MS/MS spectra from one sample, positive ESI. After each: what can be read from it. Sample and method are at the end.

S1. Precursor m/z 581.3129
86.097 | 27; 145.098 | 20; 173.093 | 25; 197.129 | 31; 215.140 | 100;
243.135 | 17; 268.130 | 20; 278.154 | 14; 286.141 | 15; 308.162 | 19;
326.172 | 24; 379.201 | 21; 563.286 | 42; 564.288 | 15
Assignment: Ranked ion formulas (unconfirmed): C23H45N6O11+ 0.08. Small ions: 145.098 C6H13N2O2+, 86.097 C5H12N+. RT = 3.7 min

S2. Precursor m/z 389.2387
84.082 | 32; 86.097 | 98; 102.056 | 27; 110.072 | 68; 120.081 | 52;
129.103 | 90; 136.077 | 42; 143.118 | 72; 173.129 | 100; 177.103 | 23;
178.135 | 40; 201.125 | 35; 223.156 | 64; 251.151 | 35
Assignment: C17H33N4O6+; most likely C17H32N4O6 as [M+H]+. No structure assigned. Likely class: Polypeptides. A better scan would help confirm this. Estimated probability 0.89. RT = 3.7 min.
Peak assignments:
  m/z 84.082 C5H10N+
  m/z 86.097 C5H12N+
  m/z 102.056 C4H8NO2+
  m/z 110.072 C5H8N3+
  m/z 136.077 C8H10NO+
  m/z 143.118 C7H15N2O+
  m/z 173.129 C8H17N2O2+
  m/z 177.103 C10H13N2O+
  m/z 178.135 C10H16N3+
  m/z 201.125 C9H17N2O3+
  m/z 251.151 C11H23O6+
Candidates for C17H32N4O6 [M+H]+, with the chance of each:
  CC(C)CC(NC(=O)C(N)CO)C(=O)NC(CC(C)C)C(=O)NCC(=O)O (in silico), p=0.10
  not listed, p=0.90

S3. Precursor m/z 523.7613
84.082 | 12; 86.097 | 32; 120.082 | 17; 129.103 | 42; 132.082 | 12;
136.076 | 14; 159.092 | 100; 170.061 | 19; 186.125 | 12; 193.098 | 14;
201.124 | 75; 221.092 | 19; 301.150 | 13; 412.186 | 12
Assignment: Small ions: 159.092 C10H11N2+, 132.082 C9H10N+, 86.097 C5H12N+, 84.082 C5H10N+. RT = 3.9 min

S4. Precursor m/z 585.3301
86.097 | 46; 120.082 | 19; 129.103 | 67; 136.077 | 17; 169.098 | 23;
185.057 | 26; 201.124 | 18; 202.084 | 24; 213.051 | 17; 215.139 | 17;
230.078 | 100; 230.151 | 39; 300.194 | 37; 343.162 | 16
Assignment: Small ions: 86.097 C5H12N+. RT = 3.8 min

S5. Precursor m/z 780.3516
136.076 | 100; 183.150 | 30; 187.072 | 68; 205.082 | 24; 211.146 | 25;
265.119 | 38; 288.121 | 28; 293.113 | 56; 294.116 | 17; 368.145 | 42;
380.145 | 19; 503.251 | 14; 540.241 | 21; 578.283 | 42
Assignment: Unassigned. RT = 3.8 min

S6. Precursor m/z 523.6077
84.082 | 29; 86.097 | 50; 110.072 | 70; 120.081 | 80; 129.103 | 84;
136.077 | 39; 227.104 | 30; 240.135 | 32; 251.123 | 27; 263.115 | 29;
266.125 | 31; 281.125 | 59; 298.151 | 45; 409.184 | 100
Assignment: Small ions: 86.097 C5H12N+, 84.082 C5H10N+. RT = 3.6 min

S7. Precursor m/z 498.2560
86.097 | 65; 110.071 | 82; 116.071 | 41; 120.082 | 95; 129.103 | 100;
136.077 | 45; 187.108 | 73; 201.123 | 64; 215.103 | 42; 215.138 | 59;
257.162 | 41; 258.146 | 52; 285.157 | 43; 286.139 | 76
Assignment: Small ions: 116.071 C5H10NO2+, 110.071 C5H8N3+, 86.097 C5H12N+. RT = 3.6 min

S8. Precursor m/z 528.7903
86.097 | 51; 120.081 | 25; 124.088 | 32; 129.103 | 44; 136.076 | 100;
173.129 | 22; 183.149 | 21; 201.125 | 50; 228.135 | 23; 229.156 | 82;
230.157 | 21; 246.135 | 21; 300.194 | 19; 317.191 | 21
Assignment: Small ions: 86.097 C5H12N+. RT = 3.8 min

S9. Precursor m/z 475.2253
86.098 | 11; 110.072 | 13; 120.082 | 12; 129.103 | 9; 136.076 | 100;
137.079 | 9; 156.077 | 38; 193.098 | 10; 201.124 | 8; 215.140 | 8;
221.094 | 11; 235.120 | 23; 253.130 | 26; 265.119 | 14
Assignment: Small ions: 86.098 C5H12N+. RT = 3.7 min

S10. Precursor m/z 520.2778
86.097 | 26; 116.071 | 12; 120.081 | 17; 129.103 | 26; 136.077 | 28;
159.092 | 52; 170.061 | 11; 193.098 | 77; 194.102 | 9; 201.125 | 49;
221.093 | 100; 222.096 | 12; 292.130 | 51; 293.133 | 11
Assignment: Small ions: 159.092 C10H11N2+, 116.071 C5H10NO2+, 86.097 C5H12N+. RT = 3.9 min

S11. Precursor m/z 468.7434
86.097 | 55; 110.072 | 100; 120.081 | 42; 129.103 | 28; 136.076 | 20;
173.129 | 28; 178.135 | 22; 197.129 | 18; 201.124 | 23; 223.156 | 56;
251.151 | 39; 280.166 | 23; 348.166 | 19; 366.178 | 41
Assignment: Small ions: 86.097 C5H12N+. RT = 3.9 min

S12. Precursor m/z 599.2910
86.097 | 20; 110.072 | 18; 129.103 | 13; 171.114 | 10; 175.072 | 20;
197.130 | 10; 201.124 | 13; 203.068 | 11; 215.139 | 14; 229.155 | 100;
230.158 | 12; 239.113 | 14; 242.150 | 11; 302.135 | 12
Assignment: Small ions: 86.097 C5H12N+. RT = 3.8 min

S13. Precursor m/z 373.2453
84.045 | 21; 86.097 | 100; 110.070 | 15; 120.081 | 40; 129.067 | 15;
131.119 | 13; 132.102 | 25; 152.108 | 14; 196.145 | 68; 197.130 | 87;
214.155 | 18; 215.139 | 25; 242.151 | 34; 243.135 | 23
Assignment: C17H33N4O5+; most likely C17H32N4O5 as [M+H]+. No structure assigned. Estimated probability 0.88. RT = 3.8 min.
Peak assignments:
  m/z 84.045 C4H6NO+
  m/z 86.097 C5H12N+
  m/z 129.067 C5H9N2O2+
  m/z 131.119 C6H15N2O+
  m/z 132.102 C6H14NO2+
  m/z 152.108 C9H14NO+
  m/z 196.145 C10H18N3O+
  m/z 197.130 C10H17N2O2+
  m/z 214.155 C10H20N3O2+
  m/z 215.139 C10H19N2O3+
  m/z 242.151 C11H20N3O3+
  m/z 243.135 C11H19N2O4+

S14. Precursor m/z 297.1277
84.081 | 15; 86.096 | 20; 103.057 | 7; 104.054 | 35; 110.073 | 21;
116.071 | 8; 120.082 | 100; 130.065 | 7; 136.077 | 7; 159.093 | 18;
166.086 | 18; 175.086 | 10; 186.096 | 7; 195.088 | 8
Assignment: [M+H]+ of C14H20N2O3S; probably H-Met-Phe-OH, CSCCC(N)C(=O)NC(Cc1ccccc1)C(=O)O or a near isomer. Likely class: Carboxylic acids and derivatives. Estimated probability 0.83. RT = 3.7 min.
Peak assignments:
  m/z 84.081 C5H10N+
  m/z 86.096 C5H12N+
  m/z 104.054 C4H10NS+
  m/z 116.071 C5H10NO2+
  m/z 130.065 C9H8N+
  m/z 136.077 C8H10NO+
  m/z 159.093 C10H11N2+
  m/z 166.086 C9H12NO2+
  m/z 175.086 C10H11N2O+
  m/z 186.096 C9H16NOS+
Candidates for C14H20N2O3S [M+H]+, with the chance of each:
  H-Met-Phe-OH, CSCCC(N)C(=O)NC(Cc1ccccc1)C(=O)O, p=0.30
  not listed, p=0.70

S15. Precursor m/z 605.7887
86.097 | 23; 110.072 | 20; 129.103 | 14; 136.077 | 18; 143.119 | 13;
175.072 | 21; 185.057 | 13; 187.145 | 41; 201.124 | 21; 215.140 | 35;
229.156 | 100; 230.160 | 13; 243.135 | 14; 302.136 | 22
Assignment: Small ions: 136.077 C8H10NO+, 86.097 C5H12N+. RT = 3.8 min

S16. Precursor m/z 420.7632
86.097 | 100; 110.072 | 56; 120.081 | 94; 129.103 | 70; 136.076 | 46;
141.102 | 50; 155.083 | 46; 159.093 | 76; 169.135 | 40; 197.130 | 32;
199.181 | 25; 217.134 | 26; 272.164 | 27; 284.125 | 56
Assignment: Small ions: 86.097 C5H12N+. RT = 3.7 min

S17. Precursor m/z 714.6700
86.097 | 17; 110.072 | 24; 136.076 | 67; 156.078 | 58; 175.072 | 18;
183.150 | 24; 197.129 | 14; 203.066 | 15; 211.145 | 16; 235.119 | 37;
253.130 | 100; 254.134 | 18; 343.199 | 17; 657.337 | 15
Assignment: Small ions: 86.097 C5H12N+. RT = 3.9 min

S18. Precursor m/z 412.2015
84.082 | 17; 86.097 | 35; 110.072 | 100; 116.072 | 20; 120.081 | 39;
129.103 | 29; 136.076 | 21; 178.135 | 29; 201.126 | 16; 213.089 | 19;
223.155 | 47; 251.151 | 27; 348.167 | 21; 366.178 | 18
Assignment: Small ions: 116.072 C5H10NO2+, 86.097 C5H12N+, 84.082 C5H10N+. RT = 3.6 min

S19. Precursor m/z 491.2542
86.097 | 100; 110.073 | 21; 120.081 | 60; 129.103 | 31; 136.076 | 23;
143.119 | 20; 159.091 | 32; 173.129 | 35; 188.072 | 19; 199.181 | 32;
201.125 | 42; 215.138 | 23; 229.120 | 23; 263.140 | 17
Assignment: Ranked ion formulas (unconfirmed): C29H35N2O5+ 0.28. Small ions: 86.097 C5H12N+. RT = 3.9 min

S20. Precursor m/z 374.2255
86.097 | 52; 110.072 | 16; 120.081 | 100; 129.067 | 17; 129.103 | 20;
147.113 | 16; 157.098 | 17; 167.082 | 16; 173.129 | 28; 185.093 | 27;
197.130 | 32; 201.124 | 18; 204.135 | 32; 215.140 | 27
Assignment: Small ions: 147.113 C6H15N2O2+, 86.097 C5H12N+. RT = 3.8 min

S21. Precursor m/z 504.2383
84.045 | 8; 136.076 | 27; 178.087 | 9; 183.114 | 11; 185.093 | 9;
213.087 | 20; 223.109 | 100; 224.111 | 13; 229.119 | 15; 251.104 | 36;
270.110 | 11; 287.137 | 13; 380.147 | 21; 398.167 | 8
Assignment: Ranked ion formulas (unconfirmed): C22H38N3O8S+ 0.10. Small ions: 84.045 C4H6NO+. RT = 3.9 min

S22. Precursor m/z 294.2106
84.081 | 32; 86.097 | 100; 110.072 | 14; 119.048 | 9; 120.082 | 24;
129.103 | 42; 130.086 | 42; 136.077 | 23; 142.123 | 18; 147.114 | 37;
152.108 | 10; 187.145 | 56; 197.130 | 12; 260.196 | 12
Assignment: Small ions: 86.097 C5H12N+, 84.081 C5H10N+. RT = 3.7 min

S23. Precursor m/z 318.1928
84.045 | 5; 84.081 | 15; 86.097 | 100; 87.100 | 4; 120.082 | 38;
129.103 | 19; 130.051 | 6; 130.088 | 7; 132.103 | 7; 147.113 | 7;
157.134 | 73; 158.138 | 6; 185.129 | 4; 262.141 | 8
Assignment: Ion formula probably C15H28NO6+. The call may need more than this one scan. Estimated probability 0.58. RT = 3.8 min

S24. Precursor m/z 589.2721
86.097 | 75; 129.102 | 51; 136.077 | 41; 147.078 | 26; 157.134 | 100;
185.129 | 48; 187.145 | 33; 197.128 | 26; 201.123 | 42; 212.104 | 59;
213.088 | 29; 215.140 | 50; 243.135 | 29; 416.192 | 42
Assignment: Small ions: 136.077 C8H10NO+, 86.097 C5H12N+. RT = 3.6 min

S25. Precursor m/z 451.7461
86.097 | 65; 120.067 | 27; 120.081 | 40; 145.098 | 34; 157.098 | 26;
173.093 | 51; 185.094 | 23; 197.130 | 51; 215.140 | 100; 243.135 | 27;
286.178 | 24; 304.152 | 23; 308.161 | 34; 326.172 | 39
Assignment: Small ions: 86.097 C5H12N+. RT = 3.8 min

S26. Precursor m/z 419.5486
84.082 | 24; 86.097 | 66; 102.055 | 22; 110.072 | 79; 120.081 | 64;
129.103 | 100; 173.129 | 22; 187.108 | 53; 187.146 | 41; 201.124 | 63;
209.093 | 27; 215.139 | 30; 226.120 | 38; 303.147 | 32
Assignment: Small ions: 102.055 C4H8NO2+, 86.097 C5H12N+, 84.082 C5H10N+. RT = 3.6 min

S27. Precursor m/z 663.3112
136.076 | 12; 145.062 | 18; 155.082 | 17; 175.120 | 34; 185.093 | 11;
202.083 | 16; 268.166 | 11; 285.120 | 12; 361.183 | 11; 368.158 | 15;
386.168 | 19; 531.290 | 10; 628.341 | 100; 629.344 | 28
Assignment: Unknown. RT = 3.7 min

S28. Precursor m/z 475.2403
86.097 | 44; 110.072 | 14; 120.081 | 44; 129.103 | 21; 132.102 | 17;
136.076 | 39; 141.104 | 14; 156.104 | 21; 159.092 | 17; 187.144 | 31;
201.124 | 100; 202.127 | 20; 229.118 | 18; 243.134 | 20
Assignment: C20H35N4O9+; most likely C20H34N4O9 as [M+H]+. No structure assigned. A better scan would help confirm this. Estimated probability 0.90. RT = 3.9 min.
Peak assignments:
  m/z 86.097 C5H12N+
  m/z 110.072 C5H8N3+
  m/z 132.102 C6H14NO2+
  m/z 136.076 C8H10NO+
  m/z 141.104 C7H13N2O+
  m/z 159.092 C10H11N2+
  m/z 187.144 C9H19N2O2+
  m/z 201.124 C9H17N2O3+
  m/z 229.118 C10H17N2O4+
  m/z 243.134 C11H19N2O4+

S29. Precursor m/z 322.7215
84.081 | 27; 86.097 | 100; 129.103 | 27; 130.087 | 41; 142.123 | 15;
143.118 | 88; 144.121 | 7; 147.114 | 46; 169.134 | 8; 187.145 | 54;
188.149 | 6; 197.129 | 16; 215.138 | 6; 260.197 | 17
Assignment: Small ions: 86.097 C5H12N+, 84.081 C5H10N+. RT = 3.8 min

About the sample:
Species: Kyphosus
Instrument: maXis
Extract: 50% MeOH/H2O
Method: polar C18, ESI positive, DDA, maXis HD
Material: gut digesta
Gut section: pyloric caeca
Data set: Fishgut Samples from Kona June 2019
Tags: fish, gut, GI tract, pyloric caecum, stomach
